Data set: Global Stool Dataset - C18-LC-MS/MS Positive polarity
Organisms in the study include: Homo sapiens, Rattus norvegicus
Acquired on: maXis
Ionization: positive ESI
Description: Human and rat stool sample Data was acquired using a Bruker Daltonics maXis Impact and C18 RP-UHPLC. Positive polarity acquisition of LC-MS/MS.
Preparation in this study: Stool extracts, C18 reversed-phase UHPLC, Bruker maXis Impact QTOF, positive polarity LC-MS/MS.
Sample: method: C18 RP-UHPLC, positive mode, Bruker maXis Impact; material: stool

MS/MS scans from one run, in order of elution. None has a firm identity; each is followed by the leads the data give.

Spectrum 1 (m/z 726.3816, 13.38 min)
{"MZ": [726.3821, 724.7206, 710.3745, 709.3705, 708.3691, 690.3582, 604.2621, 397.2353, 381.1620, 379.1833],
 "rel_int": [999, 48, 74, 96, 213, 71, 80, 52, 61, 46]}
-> Precursor loses H2O to 708.3691, 2 H2O to 690.3582.

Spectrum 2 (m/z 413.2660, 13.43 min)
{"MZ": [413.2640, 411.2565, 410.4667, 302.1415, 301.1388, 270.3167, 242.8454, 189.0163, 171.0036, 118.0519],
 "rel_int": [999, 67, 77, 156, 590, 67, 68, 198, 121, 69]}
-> Tentatively Diisooctyl phthalate, CC(C)CCCCCOC(=O)c1ccccc1C(=O)OCCCCCC(C)C or a related isomer (C24H38O4, [M+Na]+).

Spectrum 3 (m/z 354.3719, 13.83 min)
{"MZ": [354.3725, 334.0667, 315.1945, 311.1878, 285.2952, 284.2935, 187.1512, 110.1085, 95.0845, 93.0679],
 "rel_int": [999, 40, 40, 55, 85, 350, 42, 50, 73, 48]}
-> Likely formula C23H47NO ([M+H]+, ion C23H48NO+).

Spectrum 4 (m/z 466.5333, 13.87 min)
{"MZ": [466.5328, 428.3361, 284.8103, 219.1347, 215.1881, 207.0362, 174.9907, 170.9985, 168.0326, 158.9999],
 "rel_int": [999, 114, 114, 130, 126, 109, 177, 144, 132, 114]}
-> Ion formula probably C32H68N+. Some main peaks are unassigned, so the spectrum may be mixed.

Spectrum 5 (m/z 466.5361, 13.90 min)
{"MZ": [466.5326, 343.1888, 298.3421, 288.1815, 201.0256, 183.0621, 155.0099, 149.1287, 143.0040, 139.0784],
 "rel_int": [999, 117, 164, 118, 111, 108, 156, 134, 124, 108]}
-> Ion formula probably C32H68N+. A better scan would help confirm this. Some main peaks are unassigned, so the spectrum may be mixed.

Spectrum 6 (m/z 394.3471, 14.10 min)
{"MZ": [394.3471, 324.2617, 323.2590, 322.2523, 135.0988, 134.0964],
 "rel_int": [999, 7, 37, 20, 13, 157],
 "ann": ["C28H44N+ precursor", "", "C23H33N+•", "C23H32N+ (C5H12 lost)", "", "C9H12N+"]}
-> [M+H]+ of C28H43N, probably DODPA, CC(C)(C)CC(C)(C)c1ccc(Nc2ccc(C(C)(C)CC(C)(C)C)cc2)cc1. Likely class: Benzene and substituted derivatives.
Possible structures for C28H43N [M+H]+ (probability): DODPA, CC(C)(C)CC(C)(C)c1ccc(Nc2ccc(C(C)(C)CC(C)(C)C)cc2)cc1 (0.71); CCCCCC(C)(C)c1ccc(Nc2ccc(C(C)(C)CCCCC)cc2)cc1 (0.12); CCC(C)(C)C(C)(C)c1ccc(Nc2ccc(C(C)(C)C(C)(C)CC)cc2)cc1 (0.04); not listed (0.13)

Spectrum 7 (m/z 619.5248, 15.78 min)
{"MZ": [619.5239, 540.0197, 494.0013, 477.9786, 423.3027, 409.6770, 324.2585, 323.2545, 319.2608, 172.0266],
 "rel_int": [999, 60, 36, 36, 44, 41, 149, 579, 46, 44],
 "ann": ["C37H72NaO5+ precursor", "", "", "", "", "", "", "C18H36NaO3+", "", ""]}
-> Ion formula probably C37H72NaO5+. Another ion of the same compound would help confirm this.

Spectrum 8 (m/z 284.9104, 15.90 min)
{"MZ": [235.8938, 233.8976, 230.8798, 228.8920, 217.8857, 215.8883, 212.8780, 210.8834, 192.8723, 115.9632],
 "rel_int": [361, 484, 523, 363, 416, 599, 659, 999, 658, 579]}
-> Likely inorganic or metal-containing ion.

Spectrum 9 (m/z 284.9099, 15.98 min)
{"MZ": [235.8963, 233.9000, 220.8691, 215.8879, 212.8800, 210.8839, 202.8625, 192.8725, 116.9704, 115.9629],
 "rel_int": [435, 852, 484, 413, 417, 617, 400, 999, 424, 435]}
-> Likely inorganic or metal-containing ion.

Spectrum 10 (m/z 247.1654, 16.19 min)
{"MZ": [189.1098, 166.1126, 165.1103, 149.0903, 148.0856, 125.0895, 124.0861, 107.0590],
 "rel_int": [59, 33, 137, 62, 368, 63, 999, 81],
 "ann": ["", "", "", "", "C8H10N3+ (C4H9N3 lost)", "", "C6H10N3+", ""]}
-> Ion formula probably C12H19N6+. A better scan would help confirm this.

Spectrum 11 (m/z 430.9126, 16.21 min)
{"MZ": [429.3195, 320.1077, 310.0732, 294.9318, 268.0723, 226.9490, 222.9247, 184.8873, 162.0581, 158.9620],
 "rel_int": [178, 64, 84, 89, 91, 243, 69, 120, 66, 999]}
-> Likely inorganic or metal-containing ion. A better scan would help confirm this.

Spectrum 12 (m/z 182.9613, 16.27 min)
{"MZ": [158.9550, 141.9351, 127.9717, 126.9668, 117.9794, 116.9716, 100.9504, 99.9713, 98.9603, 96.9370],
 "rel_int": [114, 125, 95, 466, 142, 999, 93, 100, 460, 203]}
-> Likely inorganic or metal-containing ion.

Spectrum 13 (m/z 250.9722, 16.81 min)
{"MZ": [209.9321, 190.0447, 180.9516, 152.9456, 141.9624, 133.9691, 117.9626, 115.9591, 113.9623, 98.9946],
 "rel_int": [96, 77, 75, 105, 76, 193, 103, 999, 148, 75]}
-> Likely inorganic or metal-containing ion.

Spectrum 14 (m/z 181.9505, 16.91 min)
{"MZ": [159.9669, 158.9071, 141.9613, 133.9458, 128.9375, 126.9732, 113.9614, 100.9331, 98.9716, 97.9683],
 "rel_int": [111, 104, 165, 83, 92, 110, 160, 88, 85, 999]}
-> Likely inorganic or metal-containing ion.

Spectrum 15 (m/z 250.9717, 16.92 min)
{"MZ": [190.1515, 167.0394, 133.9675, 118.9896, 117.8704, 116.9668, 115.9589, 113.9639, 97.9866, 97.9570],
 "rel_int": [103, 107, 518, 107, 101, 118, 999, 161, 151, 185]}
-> Likely inorganic or metal-containing ion.
